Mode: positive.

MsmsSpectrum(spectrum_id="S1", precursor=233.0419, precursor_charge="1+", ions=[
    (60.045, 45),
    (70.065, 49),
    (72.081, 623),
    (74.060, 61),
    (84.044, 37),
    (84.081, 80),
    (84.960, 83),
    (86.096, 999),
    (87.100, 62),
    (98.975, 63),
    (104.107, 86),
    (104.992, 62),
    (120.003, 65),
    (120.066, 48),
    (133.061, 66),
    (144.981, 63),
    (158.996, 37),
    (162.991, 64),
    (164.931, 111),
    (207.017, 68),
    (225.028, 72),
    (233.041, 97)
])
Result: Fragments with one fitting formula: 84.081 C5H10N+, 74.060 C3H8NO+, 72.081 C4H10N+. It comes off at 19 s.

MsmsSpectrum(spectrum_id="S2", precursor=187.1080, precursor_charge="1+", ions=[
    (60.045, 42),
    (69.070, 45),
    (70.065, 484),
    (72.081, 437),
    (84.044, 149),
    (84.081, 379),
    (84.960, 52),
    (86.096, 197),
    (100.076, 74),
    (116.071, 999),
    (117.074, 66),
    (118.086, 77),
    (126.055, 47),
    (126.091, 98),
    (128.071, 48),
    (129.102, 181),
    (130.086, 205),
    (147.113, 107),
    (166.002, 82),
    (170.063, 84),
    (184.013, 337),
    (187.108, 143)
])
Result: [M+H]+ of C8H14N2O3; probably Alanyl-proline, CC(N)C(=O)N1CCCC1C(=O)O or a near isomer. Likely class: Carboxylic acids and derivatives. (p = 0.73). It comes off at 23 s.
Possible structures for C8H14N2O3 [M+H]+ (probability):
- Alanyl-proline, CC(N)C(=O)N1CCCC1C(=O)O 0.73
- not listed 0.27
Peak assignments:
- 60.045 C2H6NO+
- 69.070 C5H9+
- 70.065 C4H8N+
- 72.081 C4H10N+
- 84.044 C4H6NO+
- 84.081 C5H10N+
- 86.096 C5H12N+
- 100.076 C5H10NO+ loss of C3H5NO2
- 116.071 C5H10NO2+ loss of C3H5NO
- 118.086 C5H12NO2+ loss of C3H3NO
- 126.055 C6H8NO2+ loss of C2H7NO
- 126.091 C7H12NO+ loss of CH3NO2
- 128.071 C6H10NO2+ loss of C2H5NO
- 129.102 C6H13N2O+ loss of C2H2O2
- 130.086 C6H12NO2+ loss of C2H3NO
- 187.108 C8H15N2O3+ precursor

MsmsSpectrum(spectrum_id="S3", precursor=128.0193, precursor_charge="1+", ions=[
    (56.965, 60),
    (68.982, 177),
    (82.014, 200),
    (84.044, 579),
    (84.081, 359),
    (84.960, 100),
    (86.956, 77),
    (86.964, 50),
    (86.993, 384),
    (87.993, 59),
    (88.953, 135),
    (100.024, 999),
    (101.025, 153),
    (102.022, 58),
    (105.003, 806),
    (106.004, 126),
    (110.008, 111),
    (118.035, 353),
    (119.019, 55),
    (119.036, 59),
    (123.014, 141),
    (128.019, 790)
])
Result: Probably not a sample metabolite as such: magnesium adduct ion, MgC3H6NO3+. (p = 0.73). It comes off at 23 s.

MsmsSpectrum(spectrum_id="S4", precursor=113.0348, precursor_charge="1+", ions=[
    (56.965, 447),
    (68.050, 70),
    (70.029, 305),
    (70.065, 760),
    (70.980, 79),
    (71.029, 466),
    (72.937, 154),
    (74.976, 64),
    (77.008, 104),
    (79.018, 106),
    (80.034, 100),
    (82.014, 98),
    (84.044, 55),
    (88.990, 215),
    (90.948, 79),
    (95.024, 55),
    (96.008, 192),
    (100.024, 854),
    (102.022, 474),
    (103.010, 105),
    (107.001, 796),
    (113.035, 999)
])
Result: Likely formula C4H4N2O2 ([M+H]+, ion C4H5N2O2+). Some main peaks are unassigned, so the spectrum may be mixed. It comes off at 22 s.

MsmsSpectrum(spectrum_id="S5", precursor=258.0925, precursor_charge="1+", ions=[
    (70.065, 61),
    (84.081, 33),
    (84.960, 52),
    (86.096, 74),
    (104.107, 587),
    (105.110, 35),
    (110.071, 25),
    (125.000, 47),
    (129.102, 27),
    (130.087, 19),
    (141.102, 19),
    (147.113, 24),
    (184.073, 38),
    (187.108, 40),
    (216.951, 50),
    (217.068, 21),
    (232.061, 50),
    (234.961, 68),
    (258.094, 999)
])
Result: Best ion formula, uncertain: C9H17NNaO6+. This ion alone may not settle the call. (p = 0.69). It comes off at 22 s.
Peak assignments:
- 70.065 C4H8N+
- 84.081 C5H10N+
- 86.096 C5H12N+
- 104.107 C5H14NO+
- 258.094 C9H17NNaO6+ precursor

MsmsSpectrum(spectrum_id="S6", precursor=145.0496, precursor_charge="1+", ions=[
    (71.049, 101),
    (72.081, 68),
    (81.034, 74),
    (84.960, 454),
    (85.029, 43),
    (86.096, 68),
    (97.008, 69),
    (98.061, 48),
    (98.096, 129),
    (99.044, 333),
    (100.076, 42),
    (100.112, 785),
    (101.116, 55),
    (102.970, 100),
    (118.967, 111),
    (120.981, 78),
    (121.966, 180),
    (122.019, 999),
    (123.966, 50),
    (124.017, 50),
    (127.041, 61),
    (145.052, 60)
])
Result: The ion is C6H9O4+. Some main peaks are unassigned, so the spectrum may be mixed. It comes off at 15 s.

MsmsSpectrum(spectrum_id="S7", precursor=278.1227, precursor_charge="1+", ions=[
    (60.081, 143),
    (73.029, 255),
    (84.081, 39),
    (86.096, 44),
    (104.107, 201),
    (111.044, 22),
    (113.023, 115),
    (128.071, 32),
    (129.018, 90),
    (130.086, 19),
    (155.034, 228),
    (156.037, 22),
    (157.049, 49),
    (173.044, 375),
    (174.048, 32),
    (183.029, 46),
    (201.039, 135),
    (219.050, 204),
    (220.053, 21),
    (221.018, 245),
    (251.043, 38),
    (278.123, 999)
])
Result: Best ion formula, uncertain: C11H20NO7+. (p = 0.88). It comes off at 19 s.
Possible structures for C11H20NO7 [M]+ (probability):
- C[N+](C)(C)CCOC(=O)CC(O)(CC(=O)O)C(=O)O 0.30
- C[N+](C)(C)CCOC(=O)C(O)(CC(=O)O)CC(=O)O 0.11
- C[N+](C)(C)CCOC(=O)CC(C(=O)O)C(O)C(=O)O 0.11
- C[N+](C)(C)CCOC(=O)C(O)C(CC(=O)O)C(=O)O 0.07
- not listed 0.41
Peak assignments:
- 60.081 C3H10N+
- 73.029 C3H5O2+
- 84.081 C5H10N+
- 86.096 C5H12N+
- 104.107 C5H14NO+
- 111.044 C6H7O2+
- 113.023 C5H5O3+
- 128.071 C6H10NO2+
- 129.018 C5H5O4+
- 130.086 C6H12NO2+
- 157.049 C7H9O4+
- 173.044 C7H9O5+
- 183.029 C8H7O5+ loss of C3H13NO2
- 201.039 C8H9O6+ loss of C3H11NO
- 219.050 C8H11O7+ loss of C3H9N
- 278.123 C11H20NO7+ precursor

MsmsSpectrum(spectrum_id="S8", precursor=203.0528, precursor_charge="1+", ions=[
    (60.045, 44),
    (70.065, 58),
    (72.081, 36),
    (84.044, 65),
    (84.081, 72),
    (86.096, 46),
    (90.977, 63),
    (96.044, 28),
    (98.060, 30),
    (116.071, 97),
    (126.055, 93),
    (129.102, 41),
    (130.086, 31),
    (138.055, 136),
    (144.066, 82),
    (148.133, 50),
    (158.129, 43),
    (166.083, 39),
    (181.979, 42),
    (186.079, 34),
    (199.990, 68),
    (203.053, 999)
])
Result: Fragments with one fitting formula: 84.044 C4H6NO+, 60.045 C2H6NO+. It comes off at 19 s.

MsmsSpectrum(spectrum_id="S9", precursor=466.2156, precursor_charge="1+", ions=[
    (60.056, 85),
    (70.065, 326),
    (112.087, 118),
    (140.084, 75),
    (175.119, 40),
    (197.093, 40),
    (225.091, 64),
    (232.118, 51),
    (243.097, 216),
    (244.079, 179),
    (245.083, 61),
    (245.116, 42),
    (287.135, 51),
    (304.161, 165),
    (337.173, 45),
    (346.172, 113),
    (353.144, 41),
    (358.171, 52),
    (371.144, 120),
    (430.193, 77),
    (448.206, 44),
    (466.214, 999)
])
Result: Likely formula C17H31N5O10 ([M+H]+, ion C17H32N5O10+). Likely class: Carboxylic acids and derivatives. (p = 0.87). It comes off at 24 s.
Possible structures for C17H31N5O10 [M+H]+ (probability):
- N=C(N)NCCCC(NCC(=O)C(O)C(O)C(O)CO)C(=O)NC(CCC(=O)O)C(=O)O (in silico) 0.10
- NC(N)=NCCCC(NCC1(O)OCC(O)C(O)C1O)C(=O)NC(CCC(=O)O)C(=O)O (in silico) 0.07
- not listed 0.83
Peak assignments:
- 70.065 C4H8N+
- 112.087 C5H10N3+
- 175.119 C6H15N4O2+
- 197.093 C9H13N2O3+
- 243.097 C10H15N2O5+
- 244.079 C5H14N3O8+
- 304.161 C11H22N5O5+
- 337.173 C12H25N4O7+
- 430.193 C17H28N5O8+ loss of 2 H2O
- 448.206 C17H30N5O9+ loss of H2O
- 466.214 C17H32N5O10+ precursor

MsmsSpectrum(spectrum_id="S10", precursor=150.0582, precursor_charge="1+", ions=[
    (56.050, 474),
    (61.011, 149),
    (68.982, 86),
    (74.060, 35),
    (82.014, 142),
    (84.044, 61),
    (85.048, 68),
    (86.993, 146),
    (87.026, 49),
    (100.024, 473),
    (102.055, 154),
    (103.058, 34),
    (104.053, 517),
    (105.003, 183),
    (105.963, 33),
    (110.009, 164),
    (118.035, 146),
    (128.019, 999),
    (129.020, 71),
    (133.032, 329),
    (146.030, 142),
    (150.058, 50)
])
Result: The ion is C5H12NO2S+. Some main peaks are unassigned, so the spectrum may be mixed. It comes off at 20 s.

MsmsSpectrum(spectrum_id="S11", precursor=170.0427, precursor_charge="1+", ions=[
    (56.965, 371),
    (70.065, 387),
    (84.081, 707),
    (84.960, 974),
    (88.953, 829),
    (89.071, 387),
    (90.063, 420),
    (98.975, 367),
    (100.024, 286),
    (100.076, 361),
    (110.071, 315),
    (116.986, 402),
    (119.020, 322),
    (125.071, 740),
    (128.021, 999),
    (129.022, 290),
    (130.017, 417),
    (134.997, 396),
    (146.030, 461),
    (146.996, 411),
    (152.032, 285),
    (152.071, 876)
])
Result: Best ion formula, uncertain: C5H9NNaO4+. A better scan would help confirm this. Some main peaks are unassigned, so the spectrum may be mixed. It comes off at 22 s.

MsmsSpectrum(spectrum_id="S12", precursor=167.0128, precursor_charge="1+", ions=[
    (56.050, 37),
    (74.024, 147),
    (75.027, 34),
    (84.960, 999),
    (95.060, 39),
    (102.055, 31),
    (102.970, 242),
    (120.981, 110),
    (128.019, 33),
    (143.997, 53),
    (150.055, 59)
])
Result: Reads as inorganic or metal-containing ion. (p = 0.80). It comes off at 21 s.

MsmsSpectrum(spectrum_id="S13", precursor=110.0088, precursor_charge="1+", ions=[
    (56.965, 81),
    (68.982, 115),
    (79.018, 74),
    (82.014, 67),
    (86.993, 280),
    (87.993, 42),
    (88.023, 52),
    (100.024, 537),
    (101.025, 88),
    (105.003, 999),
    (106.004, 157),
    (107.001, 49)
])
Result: Probably not a sample metabolite as such: magnesium adduct ion, MgC3H4NO2+. (p = 0.96). It comes off at 20 s.

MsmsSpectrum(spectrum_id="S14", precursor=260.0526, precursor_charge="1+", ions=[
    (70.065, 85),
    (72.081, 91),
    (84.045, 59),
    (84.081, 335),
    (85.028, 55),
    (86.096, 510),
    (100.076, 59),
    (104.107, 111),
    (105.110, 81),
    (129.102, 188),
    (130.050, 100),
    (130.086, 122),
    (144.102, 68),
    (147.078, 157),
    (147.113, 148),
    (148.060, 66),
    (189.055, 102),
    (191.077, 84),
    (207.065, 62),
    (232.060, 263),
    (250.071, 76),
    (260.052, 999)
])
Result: Likely formula C8H15NO6 ([M+K]+, ion C8H15KNO6+). This ion alone may not settle the call. (p = 0.74). It comes off at 20 s.
Peak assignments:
- 70.065 C4H8N+
- 72.081 C4H10N+
- 84.045 C4H6NO+
- 84.081 C5H10N+
- 85.028 C4H5O2+
- 86.096 C5H12N+
- 100.076 C5H10NO+
- 104.107 C5H14NO+
- 130.050 C5H8NO3+
- 130.086 C6H12NO2+
- 148.060 C5H10NO4+
- 232.060 C7H15KNO5+ loss of CO
- 260.052 C8H15KNO6+ precursor

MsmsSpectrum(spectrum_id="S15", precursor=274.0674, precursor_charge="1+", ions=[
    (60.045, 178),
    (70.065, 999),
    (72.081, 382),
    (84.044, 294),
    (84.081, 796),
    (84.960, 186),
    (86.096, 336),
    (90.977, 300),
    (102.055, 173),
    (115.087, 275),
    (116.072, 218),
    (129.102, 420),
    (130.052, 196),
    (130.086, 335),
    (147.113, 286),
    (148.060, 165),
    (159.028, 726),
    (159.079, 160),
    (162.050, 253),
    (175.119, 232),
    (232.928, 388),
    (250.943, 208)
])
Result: Fragments with one fitting formula: 115.087 C5H11N2O+, 102.055 C4H8NO2+, 86.096 C5H12N+, 84.081 C5H10N+, 84.044 C4H6NO+, 72.081 C4H10N+, 70.065 C4H8N+, 60.045 C2H6NO+. Formula candidates: C9H12N3O7+ (64% of fragment height). It comes off at 21 s.

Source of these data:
Source: Mus musculus
Acquired on: Q-Exactive
Preparation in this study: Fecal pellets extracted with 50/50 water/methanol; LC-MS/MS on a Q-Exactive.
Run details: extract: 50/50 water/methanol; cage: 11; genotype: LDLR knockout; latitude and longitude as deposited: 32.84 N, 117.26 W; treatment: room air control; time: collection 5; dose: 4 weeks; material: feces; medium: high-fat diet; setting: On counter
Study: Mouse Fecal Metabolites
